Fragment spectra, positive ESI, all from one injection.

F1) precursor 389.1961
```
105.0697:0.147 C8H9+
107.0857:0.179 C8H11+
119.0854:0.132 C9H11+
145.1013:0.153 C11H13+
157.1012:0.136 C12H13+
173.0958:0.138 C12H13O+
237.1285:0.135 C17H17O+
255.1387:0.137 C17H19O2+
283.1675:0.183
311.1637:0.150 C20H23O3+
325.1796:0.131 C21H25O3+
329.1741:0.197 C20H25O4+
339.1586:0.137 C21H23O4+
343.1912:0.179 C21H27O4+
357.1705:0.153 C21H25O5+
371.1814:0.316
371.2221:0.149
389.1950:1.000 C22H29O6+ (precursor)
```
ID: Composition C22H29O6+; not identified further. It comes off at 8.2 min.

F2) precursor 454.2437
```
107.0856:0.378 C8H11+
109.0648:0.305 C7H9O+
121.1013:0.309 C9H13+
161.0955:0.280 C11H13O+
295.1689:0.287 C20H23O2+
323.1652:0.274 C21H23O3+
327.1598:0.338 C20H23O4+
341.1751:0.590 C21H25O4+
359.1530:0.413
359.1849:0.457 C21H27O5+
369.1699:0.396 C22H25O5+
373.2022:0.441 C22H29O5+
387.1829:0.634
391.2165:0.425
401.1950:0.521 C23H29O6+
405.1938:0.423
419.2110:1.000
437.2195:0.332
```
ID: Likely formula C23H32O8 ([M+NH4]+, ion C23H36NO8+). It comes off at 7.9 min.

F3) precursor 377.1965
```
133.1013:0.376 C10H13+
145.1014:0.356 C11H13+
185.1322:0.320 C14H17+
225.1268:0.348 C16H17O+
239.1436:0.325 C17H19O+
253.1219:0.317
257.1537:0.337 C17H21O2+
267.1379:0.342 C18H19O2+
271.1675:0.326
281.1537:0.408 C19H21O2+
285.1488:0.364 C18H21O3+
299.1642:0.557 C19H23O3+
313.1801:0.469 C20H25O3+
331.1882:0.362
341.1747:0.388 C21H25O4+
345.1358:0.438
359.1853:0.830 C21H27O5+
377.1978:1.000 C21H29O6+ (precursor)
```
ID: Likely formula C21H28O6 ([M+H]+, ion C21H29O6+). It comes off at 7.4 min.
Structure candidates for C21H28O6 [M+H]+, most likely first: picrasin B, COC1=C(C)C2CC(=O)OC3CC4C(C)CC(O)C(=O)C4(C)C(C1=O)C32C 17%; 12alpha-Hydroxy-13,18-dehydroparain, C=C1C(O)C(O)C2C3(C)C(=O)C(OC)=CC(C)C3CC3OC(=O)CC1C32C 11%; other 72%

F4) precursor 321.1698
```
119.0856:0.240 C9H11+
133.1012:0.256 C10H13+
145.1012:0.241 C11H13+
157.1013:0.249 C12H13+
159.1169:0.267 C12H15+
173.0962:0.254 C12H13O+
187.1121:0.255 C13H15O+
201.1274:0.286 C14H17O+
215.1081:0.236
215.1426:0.354 C15H19O+
243.1382:0.434 C16H19O2+
257.1538:0.437 C17H21O2+
261.1486:0.366 C16H21O3+
275.1639:0.506 C17H23O3+
289.1438:0.274 C17H21O4+
303.1587:0.698 C18H23O4+
304.1621:0.703
321.1696:1.000 C18H25O5+ (precursor)
```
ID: Likely formula C18H24O5 ([M+H]+, ion C18H25O5+). It comes off at 7.9 min.

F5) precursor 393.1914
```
107.0857:0.460 C8H11+
133.1012:0.449 C10H13+
157.1013:0.419 C12H13+
171.1170:0.424 C13H15+
241.1228:0.409 C16H17O2+
255.1387:0.514 C17H19O2+
269.1537:0.562 C18H21O2+
283.1328:0.425 C18H19O3+
287.1639:0.434 C18H23O3+
297.1486:0.576 C19H21O3+
315.1587:0.575 C19H23O4+
329.1754:0.529 C20H25O4+
343.1547:0.491 C20H23O5+
347.1861:0.437 C20H27O5+
357.1692:0.471 C21H25O5+
361.1653:0.534 C20H25O6+
375.1786:0.669 C21H27O6+
393.1927:1.000 C21H29O7+ (precursor)
```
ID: Likely formula C21H28O7 ([M+H]+, ion C21H29O7+). It comes off at 7.6 min.

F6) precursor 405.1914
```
95.0856:0.198 C7H11+
109.0649:0.185 C7H9O+
119.0856:0.208 C9H11+
171.1168:0.253 C13H15+
173.0961:0.167 C12H13O+
183.1169:0.175 C14H15+
185.1331:0.208 C14H17+
217.1228:0.174 C14H17O2+
281.1535:0.206 C19H21O2+
299.1642:0.226 C19H23O3+
309.1478:0.169 C20H21O3+
309.1839:0.188 C21H25O2+
313.1425:0.170 C19H21O4+
327.1596:0.172 C20H23O4+
373.1635:0.216 C21H25O6+
387.1795:0.264 C22H27O6+
387.2179:0.241
405.1896:1.000 C22H29O7+ (precursor)
```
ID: Likely formula C22H28O7 ([M+H]+, ion C22H29O7+). It comes off at 8.0 min.

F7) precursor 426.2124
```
119.0858:0.279 C9H11+
189.0916:0.278 C12H13O2+
253.1214:0.289
285.1480:0.356 C18H21O3+
303.1593:0.381 C18H23O4+
313.1434:0.416 C19H21O4+
317.1391:0.310 C18H21O5+
331.1541:0.627 C19H23O5+
345.1701:0.465 C20H25O5+
349.1653:0.395 C19H25O6+
359.1488:0.379 C20H23O6+
363.1801:0.438 C20H27O6+
373.1615:0.316
373.2058:0.349
377.1593:0.565 C20H25O7+
391.1726:1.000
391.2223:0.279
409.1856:0.647 C21H29O8+
```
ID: Likely formula C21H28O8 ([M+NH4]+, ion C21H32NO8+). It comes off at 7.6 min.

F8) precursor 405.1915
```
133.1012:0.200 C10H13+
145.1012:0.190 C11H13+
157.1013:0.218 C12H13+
187.1122:0.195 C13H15O+
225.1271:0.189 C16H17O+
229.1225:0.192 C15H17O2+
239.1433:0.203 C17H19O+
267.1378:0.244 C18H19O2+
281.1535:0.276 C19H21O2+
295.1687:0.197 C20H23O2+
299.1641:0.231 C19H23O3+
313.1797:0.235 C20H25O3+
327.1596:0.323 C20H23O4+
341.1744:0.233 C21H25O4+
359.1824:0.246
373.1659:0.243 C21H25O6+
387.1793:0.400 C22H27O6+
405.1904:1.000 C22H29O7+ (precursor)
```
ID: Likely formula C22H28O7 ([M+H]+, ion C22H29O7+). It comes off at 7.6 min.

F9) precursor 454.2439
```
119.0854:0.406 C9H11+
313.1804:0.405 C20H25O3+
331.1539:0.327
341.1747:0.634 C21H25O4+
355.1906:0.334 C22H27O4+
359.1490:0.318 C20H23O6+
359.1861:0.527 C21H27O5+
369.1712:0.421 C22H25O5+
373.1628:0.320
373.2019:0.615 C22H29O5+
387.1839:0.558
391.1749:0.374 C21H27O7+
391.2132:0.356 C22H31O6+
401.1952:0.628 C23H29O6+
405.1924:0.320 C22H29O7+
419.1650:0.416
419.2138:1.000
437.2180:0.358 C23H33O8+
```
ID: Likely formula C23H32O8 ([M+NH4]+, ion C23H36NO8+). It comes off at 7.7 min.

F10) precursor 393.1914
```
95.0858:0.279 C7H11+
121.1016:0.295 C9H13+
133.1010:0.313 C10H13+
157.1017:0.304 C12H13+
165.0553:0.378 C9H9O3+
241.1234:0.307 C16H17O2+
255.1380:0.407 C17H19O2+
269.1534:0.330 C18H21O2+
283.1328:0.299 C18H19O3+
297.1486:0.347 C19H21O3+
315.1587:0.454 C19H23O4+
329.1750:0.316 C20H25O4+
343.1543:0.397 C20H23O5+
347.1862:1.000 C20H27O5+
357.1696:0.286 C21H25O5+
361.1653:0.330 C20H25O6+
375.1786:0.621
393.1917:0.901 C21H29O7+ (precursor)
```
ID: Likely formula C21H28O7 ([M+H]+, ion C21H29O7+). It comes off at 7.9 min.

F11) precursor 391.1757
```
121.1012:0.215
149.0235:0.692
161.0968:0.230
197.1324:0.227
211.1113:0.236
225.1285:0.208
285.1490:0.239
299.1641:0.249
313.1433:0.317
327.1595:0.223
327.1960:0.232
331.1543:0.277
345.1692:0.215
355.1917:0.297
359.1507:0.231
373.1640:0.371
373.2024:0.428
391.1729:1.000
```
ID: Neutral losses: H2O to 373.1640, CH4O to 359.1507, C2H4O2 to 331.1543, C6H12O6 to 211.1113. Small ions: 121.1012 C9H13+. Formula: undetermined. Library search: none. It comes off at 7.3 min.

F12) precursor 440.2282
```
281.1539:0.272 C19H21O2+
285.1484:0.233
299.1641:0.377 C19H23O3+
313.1434:0.272 C19H21O4+
327.1592:0.442 C20H23O4+
331.1541:0.284 C19H23O5+
341.1756:0.250 C21H25O4+
345.1701:0.429 C20H25O5+
355.1545:0.266 C21H23O5+
359.1855:0.472 C21H27O5+
363.1810:0.251 C20H27O6+
373.1672:0.411
377.1989:0.347
387.1784:0.533
391.1790:0.485
405.1509:0.251
405.1930:1.000
423.2062:0.479
```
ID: Likely formula C22H30O8 ([M+NH4]+, ion C22H34NO8+). It comes off at 7.4 min.

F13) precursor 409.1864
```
93.0700:0.386 C7H9+
95.0854:0.385 C7H11+
109.1014:0.387 C8H13+
119.0856:0.472 C9H11+
123.0803:0.384 C8H11O+
133.1008:0.383 C10H13+
147.0802:0.406 C10H11O+
171.1168:0.459 C13H15+
173.0961:0.409 C12H13O+
187.1122:0.390 C13H15O+
225.1275:0.425 C16H17O+
243.1378:0.519 C16H19O2+
253.1230:0.426
299.1273:0.408 C18H19O4+
313.1434:0.567 C19H21O4+
331.1543:0.468 C19H23O5+
391.1701:0.406
409.1876:1.000 C21H29O8+ (precursor)
```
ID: Likely formula C21H28O8 ([M+H]+, ion C21H29O8+). A better scan would help confirm this. It comes off at 7.5 min.

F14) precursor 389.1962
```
93.0699:0.135 C7H9+
95.0856:0.146 C7H11+
107.0855:0.166 C8H11+
135.0802:0.131 C9H11O+
145.1012:0.151 C11H13+
157.1010:0.140 C12H13+
159.1170:0.133 C12H15+
195.1166:0.142 C15H15+
197.1323:0.137 C15H17+
269.1541:0.135 C18H21O2+
297.1842:0.139 C20H25O2+
311.1638:0.225 C20H23O3+
325.1798:0.153 C21H25O3+
329.1755:0.192 C20H25O4+
339.1595:0.167 C21H23O4+
343.1912:0.200 C21H27O4+
371.1830:0.284
389.1958:1.000 C22H29O6+ (precursor)
```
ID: Composition C22H29O6+; not identified further. It comes off at 8.0 min.

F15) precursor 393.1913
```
107.0854:0.301 C8H11+
119.0855:0.255 C9H11+
145.1014:0.274 C11H13+
157.1013:0.260 C12H13+
173.0959:0.257 C12H13O+
213.1276:0.249 C15H17O+
241.1222:0.247 C16H17O2+
255.1375:0.277 C17H19O2+
273.1489:0.232 C17H21O3+
297.1478:0.317 C19H21O3+
315.1582:0.401 C19H23O4+
329.1741:0.306 C20H25O4+
333.1693:0.267 C19H25O5+
343.1539:0.279 C20H23O5+
347.1846:0.442 C20H27O5+
361.1652:0.351 C20H25O6+
375.1775:0.428
393.1904:1.000 C21H29O7+ (precursor)
```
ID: Likely formula C21H28O7 ([M+H]+, ion C21H29O7+). It comes off at 8.2 min.

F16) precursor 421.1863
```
107.0855:0.218 C8H11+
109.0649:0.186 C7H9O+
119.0857:0.154 C9H11+
121.1010:0.191 C9H13+
133.1013:0.162 C10H13+
159.0808:0.155 C11H11O+
161.0969:0.164 C11H13O+
173.0961:0.162 C12H13O+
227.1066:0.157 C15H15O2+
241.1233:0.181 C16H17O2+
297.1486:0.169 C19H21O3+
325.1805:0.165 C21H25O3+
343.1550:0.169 C20H23O5+
357.1697:0.284 C21H25O5+
375.1782:0.302
385.2038:0.188
403.1681:0.205
421.1864:1.000 C22H29O8+ (precursor)
```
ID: Tentative composition C22H29O8+. It comes off at 7.4 min.

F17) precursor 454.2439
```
135.0801:0.354 C9H11O+
299.1643:0.344
327.1588:0.330 C20H23O4+
341.1751:0.495 C21H25O4+
345.1699:0.367 C20H25O5+
355.1907:0.365 C22H27O4+
359.1477:0.348 C20H23O6+
359.1854:0.589 C21H27O5+
369.1671:0.378
373.2029:0.479 C22H29O5+
387.1862:0.425
391.1740:0.335 C21H27O7+
391.2188:0.364
401.1993:0.505
405.1467:0.404
419.1553:0.467
419.2133:1.000
437.2301:0.362
```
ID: Composition C23H36NO8+; not identified further. It comes off at 7.5 min.

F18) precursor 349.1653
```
157.1017:0.319 C12H13+
187.1120:0.308 C13H15O+
197.1326:0.304 C15H17+
225.1278:0.300 C16H17O+
229.1231:0.472 C15H17O2+
243.1382:0.426 C16H19O2+
257.1535:0.441 C17H21O2+
271.1331:0.495 C17H19O3+
285.1483:0.585 C18H21O3+
285.1845:0.324
289.1439:0.367 C17H21O4+
303.1590:0.589 C18H23O4+
313.1431:0.330 C19H21O4+
313.1800:0.399
317.1394:0.355 C18H21O5+
331.1539:0.686 C19H23O5+
331.1910:0.689
349.1644:1.000 C19H25O6+ (precursor)
```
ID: Likely formula C19H24O6 ([M+H]+, ion C19H25O6+). It comes off at 7.3 min.

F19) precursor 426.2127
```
101.0599:0.894 C5H9O2+
229.1234:0.426 C15H17O2+
271.1320:0.415
285.1483:0.441 C18H21O3+
313.1795:0.541 C20H25O3+
317.1377:0.417 C18H21O5+
331.1537:0.788 C19H23O5+
331.1905:0.469 C20H27O4+
345.1692:0.455 C20H25O5+
349.1649:0.404 C19H25O6+
359.1474:0.489 C20H23O6+
363.1786:0.462
373.1604:0.452
373.2024:0.589
377.1596:0.909 C20H25O7+
391.1701:1.000
391.2130:0.483
409.1820:0.661
```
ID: Likely formula C21H28O8 ([M+NH4]+, ion C21H32NO8+). It comes off at 8.1 min.

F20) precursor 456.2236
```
227.1072:0.381 C15H15O2+
255.1398:0.406
283.1332:0.464
297.1484:0.413 C19H21O3+
301.1439:0.457
329.1751:0.401 C20H25O4+
343.1541:0.564 C20H23O5+
361.1643:0.657 C20H25O6+
371.1462:0.462
375.1797:0.461 C21H27O6+
379.1775:0.546
389.1572:0.792
403.1674:0.461
403.2197:0.531 C19H33NO8+•
407.1714:0.619 C21H27O8+
421.1815:1.000
421.2293:0.413
439.1991:0.438
```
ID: Composition C22H34NO9+; not identified further. A better scan would help confirm this. It comes off at 7.4 min.

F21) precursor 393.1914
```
119.0855:0.454 C9H11+
157.1014:0.391 C12H13+
159.1168:0.391 C12H15+
199.1125:0.393 C14H15O+
227.1072:0.399 C15H15O2+
255.1376:0.549 C17H19O2+
269.1546:0.473 C18H21O2+
283.1329:0.469 C18H19O3+
283.1687:0.408 C19H23O2+
297.1487:0.445 C19H21O3+
301.1436:0.416 C18H21O4+
315.1593:0.663 C19H23O4+
329.1749:0.482 C20H25O4+
343.1545:0.389 C20H23O5+
357.1700:0.524 C21H25O5+
361.1677:0.443
375.1809:0.793 C21H27O6+
393.1916:1.000 C21H29O7+ (precursor)
```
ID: Likely formula C21H28O7 ([M+H]+, ion C21H29O7+). It comes off at 7.4 min.

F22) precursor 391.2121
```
93.0700:0.241 C7H9+
107.0855:0.261 C8H11+
119.0857:0.249 C9H11+
149.0235:1.000 C8H5O3+
225.1284:0.250 C16H17O+
243.1380:0.239 C16H19O2+
253.1225:0.243
267.1380:0.239
271.0966:0.374
285.1484:0.306 C18H21O3+
327.1952:0.237 C21H27O3+
331.1536:0.233 C19H23O5+
345.1702:0.234 C20H25O5+
355.1903:0.252 C22H27O4+
359.1490:0.253
373.1624:0.355
373.2027:0.414 C22H29O5+
391.2132:0.572 C22H31O6+ (precursor)
```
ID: Likely formula C22H30O6 ([M+H]+, ion C22H31O6+). It comes off at 7.8 min.
Structure candidates for C22H30O6 [M+H]+, most likely first: Neoquassin, COC1=CC(C)C2CC3OC(O)CC4C(C)=C(OC)C(=O)C(C2(C)C1=O)C34C 38%; C=C1C(=O)C23CC1CCC2C12C(O)OC(OCC)C1C(C)(C)CCC2OC3=O 4%; CCOC1OC(=O)C23CCC(C)C(C)(CCC4=CC(=O)OC4)C2CCC2OC213 4%; C=C1C(=O)C23CC1CCC2C12C(CCC(C)(C)C1C(O)OC2OCC)OC3=O 4%; other 50%

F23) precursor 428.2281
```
255.1378:0.415
273.1484:0.426
287.1278:0.316
287.1639:0.349 C18H23O3+
301.1427:0.315 C18H21O4+
315.1588:0.631 C19H23O4+
329.1745:0.326 C20H25O4+
333.1699:0.654 C19H25O5+
343.1545:0.476 C20H23O5+
347.1861:0.613 C20H27O5+
351.1797:0.325 C19H27O6+
361.1647:0.655 C20H25O6+
365.1989:0.402
375.1811:0.728 C21H27O6+
379.1295:0.340
379.1787:0.569
393.1526:0.342
393.1938:1.000
```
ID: Likely formula C21H30O8 ([M+NH4]+, ion C21H34NO8+). It comes off at 7.5 min.

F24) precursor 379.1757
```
109.0647:0.392 C7H9O+
119.0856:0.371 C9H11+
157.1015:0.381 C12H13+
199.1119:0.440 C14H15O+
213.1275:0.421 C15H17O+
241.1221:0.369 C16H17O2+
255.1388:0.509 C17H19O2+
269.1534:0.403 C18H21O2+
273.1481:0.450 C17H21O3+
283.1324:0.445 C18H19O3+
301.1432:0.624 C18H21O4+
315.1584:0.414 C19H23O4+
319.1534:0.390 C18H23O5+
329.1386:0.432 C19H21O5+
333.1699:0.432 C19H25O5+
361.1610:0.525
361.2037:0.479
379.1734:1.000 C20H27O7+ (precursor)
```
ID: Likely formula C20H26O7 ([M+H]+, ion C20H27O7+). It comes off at 7.7 min.

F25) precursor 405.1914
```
107.0856:0.173 C8H11+
119.0854:0.172 C9H11+
121.1012:0.171 C9H13+
135.0802:0.167 C9H11O+
145.1012:0.212 C11H13+
159.1169:0.184 C12H15+
239.1436:0.171 C17H19O+
267.1377:0.219 C18H19O2+
281.1533:0.192 C19H21O2+
295.1683:0.193 C20H23O2+
309.1475:0.182 C20H21O3+
309.1853:0.164 C21H25O2+
327.1592:0.271 C20H23O4+
359.1850:0.206 C21H27O5+
373.1656:0.175 C21H25O6+
387.1738:0.280
387.2171:0.205
405.1919:1.000 C22H29O7+ (precursor)
```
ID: Likely formula C22H28O7 ([M+H]+, ion C22H29O7+). It comes off at 7.7 min.

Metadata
Source given for the study: environmental samples
Instrument: Q Exactive
Study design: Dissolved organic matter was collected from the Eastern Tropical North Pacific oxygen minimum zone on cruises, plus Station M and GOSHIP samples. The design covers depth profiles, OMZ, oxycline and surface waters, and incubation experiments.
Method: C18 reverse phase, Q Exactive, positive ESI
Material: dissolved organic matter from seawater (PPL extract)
Extract: solid phase extraction (PPL), methanol
Dataset: Lab ETNP 2017 and 2018
MassIVE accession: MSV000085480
